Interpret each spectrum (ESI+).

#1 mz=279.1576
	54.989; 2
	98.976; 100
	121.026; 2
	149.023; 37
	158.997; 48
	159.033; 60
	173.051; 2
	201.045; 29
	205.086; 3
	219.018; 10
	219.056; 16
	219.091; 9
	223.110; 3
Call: Probably not a sample metabolite as such: calcium adduct ion, CaC10H27N2O4+. Retention time: 171 s.

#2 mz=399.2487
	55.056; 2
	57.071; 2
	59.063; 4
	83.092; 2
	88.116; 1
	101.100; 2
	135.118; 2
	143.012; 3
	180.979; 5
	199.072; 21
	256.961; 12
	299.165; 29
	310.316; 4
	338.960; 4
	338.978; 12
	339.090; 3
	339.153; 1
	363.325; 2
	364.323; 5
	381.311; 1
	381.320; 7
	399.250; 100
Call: Ion formula C18H40O7P+; adduct and structure open. This scan alone may not settle the call. Retention time: 171 s.

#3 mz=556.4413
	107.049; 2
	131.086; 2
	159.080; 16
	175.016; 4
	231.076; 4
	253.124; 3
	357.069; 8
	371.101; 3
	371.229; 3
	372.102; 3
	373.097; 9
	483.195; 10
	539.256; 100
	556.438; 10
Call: Ion formula probably C28H62NO9+. Some main peaks are unassigned, so the spectrum may be mixed. Retention time: 171 s.

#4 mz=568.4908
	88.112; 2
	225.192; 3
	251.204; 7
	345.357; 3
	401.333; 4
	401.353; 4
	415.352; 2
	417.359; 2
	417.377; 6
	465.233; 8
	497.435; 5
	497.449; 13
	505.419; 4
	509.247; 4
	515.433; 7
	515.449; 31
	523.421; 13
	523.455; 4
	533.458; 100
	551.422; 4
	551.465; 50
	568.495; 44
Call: Neutral losses: NH3 to 551.465, H2O + NH3 to 533.458. Retention time: 172 s.

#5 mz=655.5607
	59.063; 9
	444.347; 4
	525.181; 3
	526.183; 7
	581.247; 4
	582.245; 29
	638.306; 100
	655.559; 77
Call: Ion formula C38H75N2O6+; adduct and structure open. Another ion of the same compound would help confirm this. Some main peaks are unassigned, so the spectrum may be mixed. Retention time: 173 s.

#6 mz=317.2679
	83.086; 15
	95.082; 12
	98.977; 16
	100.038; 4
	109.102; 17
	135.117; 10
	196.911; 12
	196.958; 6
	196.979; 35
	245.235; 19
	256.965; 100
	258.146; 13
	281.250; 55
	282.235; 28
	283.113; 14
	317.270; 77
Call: Likely formula C18H36O4 ([M+H]+, ion C18H37O4+). Retention time: 174 s.

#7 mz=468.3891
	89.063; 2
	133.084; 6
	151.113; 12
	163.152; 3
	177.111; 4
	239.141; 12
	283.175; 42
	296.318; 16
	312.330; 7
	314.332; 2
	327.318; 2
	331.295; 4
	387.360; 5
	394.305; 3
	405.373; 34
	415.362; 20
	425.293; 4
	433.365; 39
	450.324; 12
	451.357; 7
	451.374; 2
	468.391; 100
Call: Ion formula probably C24H54NO7+. This scan alone may not settle the call. Retention time: 174 s.

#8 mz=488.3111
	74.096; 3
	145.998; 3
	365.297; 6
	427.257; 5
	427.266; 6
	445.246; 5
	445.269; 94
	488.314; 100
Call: Ion formula probably C23H48NNaO6P+. Likely class: Glycerophospholipids. Retention time: 174 s.
Peak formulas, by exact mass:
  488.314: C23H48NNaO6P+ (precursor)
  445.269: C21H43NaO6P+

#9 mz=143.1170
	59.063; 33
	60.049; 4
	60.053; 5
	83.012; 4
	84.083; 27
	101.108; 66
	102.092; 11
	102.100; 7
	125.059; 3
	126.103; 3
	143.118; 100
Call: Ion formula probably C7H15N2O+. The call may need more than this one scan. Retention time: 176 s.
Peak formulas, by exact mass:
  143.118: C7H15N2O+ (precursor)
  102.092: C5H12NO+
  101.108: C5H13N2+

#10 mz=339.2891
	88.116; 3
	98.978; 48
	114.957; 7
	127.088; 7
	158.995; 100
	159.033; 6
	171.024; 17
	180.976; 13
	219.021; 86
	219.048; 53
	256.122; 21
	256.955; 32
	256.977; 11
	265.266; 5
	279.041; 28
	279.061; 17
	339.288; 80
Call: Ion formula probably C21H39O3+. Another ion of the same compound would help confirm this. Some main peaks are unassigned, so the spectrum may be mixed. Retention time: 176 s.

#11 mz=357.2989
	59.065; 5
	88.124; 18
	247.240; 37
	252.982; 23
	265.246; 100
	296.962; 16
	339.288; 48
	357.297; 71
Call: Ion formula C21H41O4+; adduct and structure open. Retention time: 177 s.

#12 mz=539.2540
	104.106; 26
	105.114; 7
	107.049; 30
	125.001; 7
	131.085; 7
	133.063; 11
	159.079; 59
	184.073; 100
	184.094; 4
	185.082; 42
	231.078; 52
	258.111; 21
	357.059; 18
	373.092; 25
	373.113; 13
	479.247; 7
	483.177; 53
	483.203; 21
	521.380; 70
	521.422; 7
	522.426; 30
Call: Fragments with one fitting formula: 131.085 C10H11+, 105.114 C3H13N4+. Retention time: 177 s.

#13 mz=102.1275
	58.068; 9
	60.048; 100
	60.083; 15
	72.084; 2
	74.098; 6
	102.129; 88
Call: Ion formula probably C6H16N+. Retention time: 178 s.

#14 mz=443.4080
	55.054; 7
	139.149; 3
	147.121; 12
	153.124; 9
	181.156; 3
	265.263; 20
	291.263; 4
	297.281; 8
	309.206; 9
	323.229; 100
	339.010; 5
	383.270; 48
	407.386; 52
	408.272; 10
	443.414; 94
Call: Ion formula probably C27H55O4+. This scan alone may not settle the call. Retention time: 179 s.

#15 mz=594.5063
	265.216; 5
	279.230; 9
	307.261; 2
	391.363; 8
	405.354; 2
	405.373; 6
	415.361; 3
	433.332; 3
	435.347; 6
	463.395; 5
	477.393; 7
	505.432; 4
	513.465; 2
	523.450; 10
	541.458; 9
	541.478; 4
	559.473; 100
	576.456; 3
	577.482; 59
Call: Likely formula C36H64O5 ([M+NH4]+, ion C36H68NO5+). Retention time: 183 s.
Peak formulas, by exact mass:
  577.482: C36H65O5+
  559.473: C36H63O4+
  523.450: C36H59O2+
  477.393: C30H53O4+
  463.395: C33H51O+
  435.347: C27H47O4+
  405.373: C27H49O2+
  265.216: C17H29O2+

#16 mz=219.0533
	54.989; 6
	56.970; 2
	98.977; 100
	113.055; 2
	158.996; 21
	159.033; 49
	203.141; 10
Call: Likely metal adduct ion. Retention time: 184 s.

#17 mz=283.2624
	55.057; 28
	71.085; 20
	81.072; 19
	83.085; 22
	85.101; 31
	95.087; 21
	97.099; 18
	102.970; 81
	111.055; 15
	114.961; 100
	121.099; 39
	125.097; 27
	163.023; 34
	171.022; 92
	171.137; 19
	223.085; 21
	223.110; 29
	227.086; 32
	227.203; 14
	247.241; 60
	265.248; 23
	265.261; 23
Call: Neutral losses: 2 H2O to 247.241. Fragments with one fitting formula: 125.097 C8H13O+, 95.087 C7H11+, 85.101 C6H13+, 71.085 C5H11+. Retention time: 184 s.

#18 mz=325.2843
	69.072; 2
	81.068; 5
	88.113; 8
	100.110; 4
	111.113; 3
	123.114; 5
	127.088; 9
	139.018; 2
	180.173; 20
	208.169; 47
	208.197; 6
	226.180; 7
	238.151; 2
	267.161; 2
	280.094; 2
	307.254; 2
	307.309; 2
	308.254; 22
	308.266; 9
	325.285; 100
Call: Fragments with one fitting formula: 127.088 C6H11N2O+, 88.113 C5H14N+. Retention time: 184 s.

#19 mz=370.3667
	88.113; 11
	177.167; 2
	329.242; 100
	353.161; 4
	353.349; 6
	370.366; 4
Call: Ion formula C23H48NO2+; adduct and structure open. This scan alone may not settle the call. Some main peaks are unassigned, so the spectrum may be mixed. Retention time: 185 s.

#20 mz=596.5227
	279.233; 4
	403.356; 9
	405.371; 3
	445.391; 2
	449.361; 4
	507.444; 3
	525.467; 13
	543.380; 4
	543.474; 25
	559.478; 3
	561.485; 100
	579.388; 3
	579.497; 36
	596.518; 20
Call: Ion formula probably C36H70NO5+. Another ion of the same compound would help confirm this. Retention time: 186 s.

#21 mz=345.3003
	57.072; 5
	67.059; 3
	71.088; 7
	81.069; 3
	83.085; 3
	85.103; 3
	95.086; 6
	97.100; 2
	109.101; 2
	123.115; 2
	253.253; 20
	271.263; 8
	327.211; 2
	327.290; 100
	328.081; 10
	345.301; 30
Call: A weak lead: MG 17:0, C20H40O4, [M+H]+. Retention time: 187 s.
Peak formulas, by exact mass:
  345.301: C20H41O4+ (precursor)
  327.290: C20H39O3+
  271.263: C17H35O2+
  253.253: C17H33O+
  95.086: C7H11+

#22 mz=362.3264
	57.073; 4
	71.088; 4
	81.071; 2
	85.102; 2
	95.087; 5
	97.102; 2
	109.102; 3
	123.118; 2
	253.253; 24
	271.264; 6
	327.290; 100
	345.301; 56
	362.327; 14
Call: Likely the lipid MG 17:0 (C20H40O4, [M+NH4]+). Retention time: 187 s.
Peak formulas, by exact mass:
  362.327: C20H44NO4+ (precursor)
  345.301: C20H41O4+
  327.290: C20H39O3+
  271.264: C17H35O2+
  253.253: C17H33O+
  95.087: C7H11+

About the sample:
Study design: Mice fed a 5% ethanol diet for 10 days were injected with adenovirus expressing shRNA against Bmal1 or a control shRNA (Lacz) to test how Bmal1 knockdown affects liver metabolism. Liver tissue from each group was pooled. Pooled plasma, lipid standards and pooled experiment samples served as QC and standards.
This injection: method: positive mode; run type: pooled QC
Project: Metabolomics Workbench ST000674 - GNPS - Bmal1-ethanol based diet and liver injury
Keywords: Metabolomics Workbench, ST000674, MS analysis
